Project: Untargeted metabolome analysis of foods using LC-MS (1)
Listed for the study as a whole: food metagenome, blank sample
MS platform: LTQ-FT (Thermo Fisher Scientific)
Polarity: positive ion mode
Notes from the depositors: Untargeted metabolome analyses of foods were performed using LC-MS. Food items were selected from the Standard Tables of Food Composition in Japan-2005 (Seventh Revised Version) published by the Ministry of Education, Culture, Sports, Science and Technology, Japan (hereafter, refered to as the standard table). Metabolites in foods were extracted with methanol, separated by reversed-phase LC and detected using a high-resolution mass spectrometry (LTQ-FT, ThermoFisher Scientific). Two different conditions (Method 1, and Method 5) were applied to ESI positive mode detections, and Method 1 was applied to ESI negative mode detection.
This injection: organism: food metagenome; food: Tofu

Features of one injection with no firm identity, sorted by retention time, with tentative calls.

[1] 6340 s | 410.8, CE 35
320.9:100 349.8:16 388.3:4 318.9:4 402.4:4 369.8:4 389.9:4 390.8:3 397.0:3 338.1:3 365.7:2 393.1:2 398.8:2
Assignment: Likely inorganic or metal-containing ion.

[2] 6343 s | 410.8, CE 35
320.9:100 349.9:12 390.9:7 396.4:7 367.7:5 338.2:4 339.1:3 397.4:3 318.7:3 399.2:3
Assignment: Likely inorganic or metal-containing ion.

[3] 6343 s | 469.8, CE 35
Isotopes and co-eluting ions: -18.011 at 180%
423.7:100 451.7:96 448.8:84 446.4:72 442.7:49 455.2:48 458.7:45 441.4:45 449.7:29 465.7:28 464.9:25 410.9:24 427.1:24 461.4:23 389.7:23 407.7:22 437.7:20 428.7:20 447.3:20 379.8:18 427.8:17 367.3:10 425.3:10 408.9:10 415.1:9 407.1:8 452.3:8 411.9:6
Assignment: Likely inorganic or metal-containing ion.

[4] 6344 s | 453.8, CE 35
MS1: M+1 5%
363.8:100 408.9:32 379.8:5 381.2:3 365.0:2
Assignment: Likely inorganic or metal-containing ion. This scan alone may not settle the call.

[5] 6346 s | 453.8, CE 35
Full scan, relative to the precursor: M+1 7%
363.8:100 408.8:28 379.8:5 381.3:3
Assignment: Likely inorganic or metal-containing ion.

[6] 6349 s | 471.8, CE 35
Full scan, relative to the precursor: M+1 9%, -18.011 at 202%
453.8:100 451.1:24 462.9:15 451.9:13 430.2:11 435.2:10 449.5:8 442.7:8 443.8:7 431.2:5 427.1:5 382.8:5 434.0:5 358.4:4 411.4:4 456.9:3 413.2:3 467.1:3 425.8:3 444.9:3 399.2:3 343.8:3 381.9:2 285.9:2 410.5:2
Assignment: Likely inorganic or metal-containing ion.

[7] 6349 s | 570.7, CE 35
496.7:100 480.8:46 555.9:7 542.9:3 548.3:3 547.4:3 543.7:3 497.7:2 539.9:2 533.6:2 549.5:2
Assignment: Likely inorganic or metal-containing ion.

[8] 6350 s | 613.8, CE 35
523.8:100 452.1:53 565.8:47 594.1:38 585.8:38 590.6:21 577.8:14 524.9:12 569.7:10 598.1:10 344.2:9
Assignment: Likely inorganic or metal-containing ion. The spectrum may be mixed.

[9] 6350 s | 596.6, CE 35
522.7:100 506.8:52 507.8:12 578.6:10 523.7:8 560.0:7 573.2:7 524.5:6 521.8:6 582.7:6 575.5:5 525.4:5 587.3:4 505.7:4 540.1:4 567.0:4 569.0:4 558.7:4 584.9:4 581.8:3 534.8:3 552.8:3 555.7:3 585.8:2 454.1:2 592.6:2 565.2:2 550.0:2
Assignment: Likely inorganic or metal-containing ion.

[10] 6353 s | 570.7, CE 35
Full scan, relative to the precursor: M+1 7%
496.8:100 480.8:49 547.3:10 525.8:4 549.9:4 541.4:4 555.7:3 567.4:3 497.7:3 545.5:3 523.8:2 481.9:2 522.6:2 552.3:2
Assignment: Likely inorganic or metal-containing ion.

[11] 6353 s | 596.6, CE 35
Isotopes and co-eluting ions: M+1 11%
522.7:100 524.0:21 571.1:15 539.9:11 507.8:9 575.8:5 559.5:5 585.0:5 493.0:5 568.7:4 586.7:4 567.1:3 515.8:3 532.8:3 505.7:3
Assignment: Likely inorganic or metal-containing ion.

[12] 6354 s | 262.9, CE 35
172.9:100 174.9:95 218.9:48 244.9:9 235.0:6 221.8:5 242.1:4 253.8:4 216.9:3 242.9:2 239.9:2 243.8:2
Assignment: Likely inorganic or metal-containing ion.

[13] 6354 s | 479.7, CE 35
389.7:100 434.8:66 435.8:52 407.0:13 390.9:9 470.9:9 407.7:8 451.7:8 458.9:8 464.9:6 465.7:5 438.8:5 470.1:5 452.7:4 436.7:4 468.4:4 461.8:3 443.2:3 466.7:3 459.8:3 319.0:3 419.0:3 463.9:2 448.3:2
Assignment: Likely inorganic or metal-containing ion. The spectrum may be mixed.

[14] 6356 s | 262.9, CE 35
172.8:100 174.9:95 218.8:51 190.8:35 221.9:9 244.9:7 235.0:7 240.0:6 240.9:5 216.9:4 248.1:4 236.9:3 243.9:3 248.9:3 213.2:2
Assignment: Likely inorganic or metal-containing ion.

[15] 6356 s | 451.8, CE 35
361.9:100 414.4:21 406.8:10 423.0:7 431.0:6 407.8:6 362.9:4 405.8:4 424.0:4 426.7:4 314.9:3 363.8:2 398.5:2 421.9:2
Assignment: Likely inorganic or metal-containing ion.

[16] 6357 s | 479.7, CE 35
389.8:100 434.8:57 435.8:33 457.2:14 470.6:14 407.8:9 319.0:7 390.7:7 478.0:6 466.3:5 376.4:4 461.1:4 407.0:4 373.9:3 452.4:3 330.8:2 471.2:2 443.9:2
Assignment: Likely inorganic or metal-containing ion. The spectrum may be mixed.

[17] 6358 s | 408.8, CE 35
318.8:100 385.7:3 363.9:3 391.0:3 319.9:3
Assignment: Likely inorganic or metal-containing ion.

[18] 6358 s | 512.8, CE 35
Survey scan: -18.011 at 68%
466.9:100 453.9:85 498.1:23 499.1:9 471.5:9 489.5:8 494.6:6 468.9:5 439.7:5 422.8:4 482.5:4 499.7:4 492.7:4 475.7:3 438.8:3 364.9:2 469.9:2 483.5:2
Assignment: Likely inorganic or metal-containing ion.

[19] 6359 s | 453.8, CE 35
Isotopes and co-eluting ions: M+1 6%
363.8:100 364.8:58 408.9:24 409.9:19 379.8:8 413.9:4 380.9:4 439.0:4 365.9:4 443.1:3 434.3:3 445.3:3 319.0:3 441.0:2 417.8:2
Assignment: Likely inorganic or metal-containing ion.
